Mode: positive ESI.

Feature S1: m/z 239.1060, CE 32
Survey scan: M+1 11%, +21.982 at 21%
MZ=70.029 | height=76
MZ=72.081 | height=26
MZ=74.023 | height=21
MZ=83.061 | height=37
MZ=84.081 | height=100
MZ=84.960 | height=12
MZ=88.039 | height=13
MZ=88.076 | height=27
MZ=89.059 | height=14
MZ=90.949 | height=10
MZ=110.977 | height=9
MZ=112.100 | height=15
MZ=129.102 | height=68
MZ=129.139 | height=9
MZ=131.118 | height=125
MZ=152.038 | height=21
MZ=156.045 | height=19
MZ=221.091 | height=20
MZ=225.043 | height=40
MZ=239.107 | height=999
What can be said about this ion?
Tentatively 4-(2-Hydroxyethyl)-1-piperazineethanesulfonic acid, O=S(=O)(O)CCN1CCN(CCO)CC1 (C8H18N2O4S, [M+H]+). Confidence 0.53. Elutes at 134 s.
Structure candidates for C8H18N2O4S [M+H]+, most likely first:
4-(2-Hydroxyethyl)-1-piperazineethanesulfonic acid, O=S(=O)(O)CCN1CCN(CCO)CC1 (53%)
not listed (47%)
Fragment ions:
m/z 239.107 precursor
m/z 152.038 C4H10NO3S+ (C4H9NO lost)
m/z 131.118 C6H15N2O+ (C2H4O3S lost)
m/z 129.139 C7H17N2+ (CH2O4S lost)
m/z 129.102 C6H13N2O+ (C2H6O3S lost)
m/z 89.059 C4H9O2+ (C4H10N2O2S lost)
m/z 88.076 C4H10NO+ (C4H9NO3S lost)
m/z 88.039 C3H6NO2+ (C5H13NO2S lost)
m/z 84.081 C5H10N+ (C3H9NO4S lost)
m/z 83.061 C4H7N2+ (C4H12O4S lost)
m/z 74.023 C2H4NO2+ (C6H15NO2S lost)
m/z 72.081 C4H10N+ (C4H9NO4S lost)
m/z 70.029 C3H4NO+ (C5H15NO3S lost)

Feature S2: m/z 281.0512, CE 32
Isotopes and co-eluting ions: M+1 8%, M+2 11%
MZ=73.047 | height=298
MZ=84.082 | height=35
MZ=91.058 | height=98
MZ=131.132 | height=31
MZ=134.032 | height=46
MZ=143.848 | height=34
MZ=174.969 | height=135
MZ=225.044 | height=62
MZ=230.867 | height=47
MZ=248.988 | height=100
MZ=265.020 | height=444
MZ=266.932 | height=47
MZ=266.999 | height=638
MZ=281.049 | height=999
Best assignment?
Likely siloxane background ion. Confidence 0.95. Elutes at 134 s.

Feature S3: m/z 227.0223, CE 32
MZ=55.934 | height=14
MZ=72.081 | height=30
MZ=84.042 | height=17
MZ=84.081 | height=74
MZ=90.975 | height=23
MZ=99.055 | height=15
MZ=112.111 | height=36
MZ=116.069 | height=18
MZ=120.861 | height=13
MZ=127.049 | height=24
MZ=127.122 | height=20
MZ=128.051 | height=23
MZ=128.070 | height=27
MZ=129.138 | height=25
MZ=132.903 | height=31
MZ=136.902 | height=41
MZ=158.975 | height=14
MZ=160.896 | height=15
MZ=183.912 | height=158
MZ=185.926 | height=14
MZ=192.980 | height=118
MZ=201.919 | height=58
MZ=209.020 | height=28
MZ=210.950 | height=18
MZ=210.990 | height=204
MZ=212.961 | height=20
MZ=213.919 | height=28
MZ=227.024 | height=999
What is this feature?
Likely inorganic or metal-containing ion. Confidence 0.80. Elutes at 134 s.

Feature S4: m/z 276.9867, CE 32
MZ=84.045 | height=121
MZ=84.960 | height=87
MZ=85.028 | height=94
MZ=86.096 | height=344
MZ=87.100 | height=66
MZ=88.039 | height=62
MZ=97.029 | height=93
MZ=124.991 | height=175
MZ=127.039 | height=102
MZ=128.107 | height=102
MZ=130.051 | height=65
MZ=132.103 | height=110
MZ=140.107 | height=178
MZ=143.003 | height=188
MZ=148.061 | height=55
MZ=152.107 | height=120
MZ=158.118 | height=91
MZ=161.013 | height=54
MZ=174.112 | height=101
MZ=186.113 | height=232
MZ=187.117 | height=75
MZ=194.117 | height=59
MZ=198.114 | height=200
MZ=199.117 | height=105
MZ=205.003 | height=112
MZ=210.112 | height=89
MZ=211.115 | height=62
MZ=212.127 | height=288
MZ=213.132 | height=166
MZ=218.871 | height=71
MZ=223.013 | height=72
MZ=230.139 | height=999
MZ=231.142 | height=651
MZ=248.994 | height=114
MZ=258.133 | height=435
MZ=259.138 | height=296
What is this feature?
Low-mass fragments fit 97.029 C5H5O2+, 85.028 C4H5O2+. No formula scored well. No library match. The spectrum may be mixed. Elutes at 134 s.

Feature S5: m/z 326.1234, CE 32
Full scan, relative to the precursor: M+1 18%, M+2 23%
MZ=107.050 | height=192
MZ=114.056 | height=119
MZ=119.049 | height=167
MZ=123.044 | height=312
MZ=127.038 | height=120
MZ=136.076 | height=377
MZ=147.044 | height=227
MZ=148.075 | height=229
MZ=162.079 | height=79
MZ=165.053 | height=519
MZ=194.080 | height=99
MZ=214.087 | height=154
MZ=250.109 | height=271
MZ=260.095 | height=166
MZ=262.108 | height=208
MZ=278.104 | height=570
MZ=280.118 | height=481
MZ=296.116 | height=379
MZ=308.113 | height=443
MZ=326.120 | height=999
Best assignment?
Precursor loses H2O to 308.113, CH2O2 to 280.118, CH2O2 + H2O to 262.108, C8H13NO5 to 123.044. Low-mass fragments fit 136.076 C8H10NO+, 123.044 C7H7O2+, 119.049 C8H7O+. Often a marker: 136.076 (tyrosine immonium); isomers are possible. No formula scored well. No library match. Elutes at 134 s.

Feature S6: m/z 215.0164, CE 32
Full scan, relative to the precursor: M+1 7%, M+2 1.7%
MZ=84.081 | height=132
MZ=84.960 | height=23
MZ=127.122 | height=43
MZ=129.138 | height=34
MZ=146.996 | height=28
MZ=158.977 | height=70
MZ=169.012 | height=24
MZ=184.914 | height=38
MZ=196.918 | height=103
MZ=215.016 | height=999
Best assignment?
Likely inorganic or metal-containing ion. This scan alone may not settle the call. Confidence 0.78. Elutes at 135 s.

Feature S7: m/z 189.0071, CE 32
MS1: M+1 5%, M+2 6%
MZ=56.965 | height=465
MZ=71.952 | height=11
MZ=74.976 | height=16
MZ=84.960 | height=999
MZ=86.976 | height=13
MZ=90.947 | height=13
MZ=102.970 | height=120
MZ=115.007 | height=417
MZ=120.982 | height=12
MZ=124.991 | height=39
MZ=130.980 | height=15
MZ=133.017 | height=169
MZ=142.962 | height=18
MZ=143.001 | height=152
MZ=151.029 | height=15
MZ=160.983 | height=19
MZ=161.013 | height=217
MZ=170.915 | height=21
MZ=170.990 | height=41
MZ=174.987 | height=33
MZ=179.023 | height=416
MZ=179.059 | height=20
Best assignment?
Likely calcium adduct ion: CaC5H9O5+. Confidence 0.90. Elutes at 135 s.

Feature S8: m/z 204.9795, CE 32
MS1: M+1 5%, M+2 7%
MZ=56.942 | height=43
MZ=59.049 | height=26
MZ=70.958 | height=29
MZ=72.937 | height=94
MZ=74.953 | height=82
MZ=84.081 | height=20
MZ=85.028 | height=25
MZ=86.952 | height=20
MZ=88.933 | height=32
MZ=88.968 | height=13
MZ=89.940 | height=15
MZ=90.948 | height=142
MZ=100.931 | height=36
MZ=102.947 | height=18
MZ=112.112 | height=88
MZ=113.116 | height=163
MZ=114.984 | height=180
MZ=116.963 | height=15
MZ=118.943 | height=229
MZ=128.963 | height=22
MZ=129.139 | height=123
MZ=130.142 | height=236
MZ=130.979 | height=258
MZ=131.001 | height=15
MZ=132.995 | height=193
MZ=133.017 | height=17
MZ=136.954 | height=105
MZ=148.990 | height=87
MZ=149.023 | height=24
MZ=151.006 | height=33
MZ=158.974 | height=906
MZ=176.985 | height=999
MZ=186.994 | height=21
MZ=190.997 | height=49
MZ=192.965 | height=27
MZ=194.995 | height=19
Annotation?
Likely inorganic or metal-containing ion. Confidence 0.80. Elutes at 135 s.

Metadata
Species: Homo sapiens
MS platform: Thermo Q Exactive HF-X Orbitrap
Preparation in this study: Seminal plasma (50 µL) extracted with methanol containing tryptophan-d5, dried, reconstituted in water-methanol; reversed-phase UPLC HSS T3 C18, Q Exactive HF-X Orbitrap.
Sample: material: seminal plasma; clinical group: low semen quality; birth outcome: Not-live birth; seminal quality: LSQ; chromatography: Reversed phase; Acquity UPLC HSS T3 C18 (100 x 2.1mm, 1.8um)
Title: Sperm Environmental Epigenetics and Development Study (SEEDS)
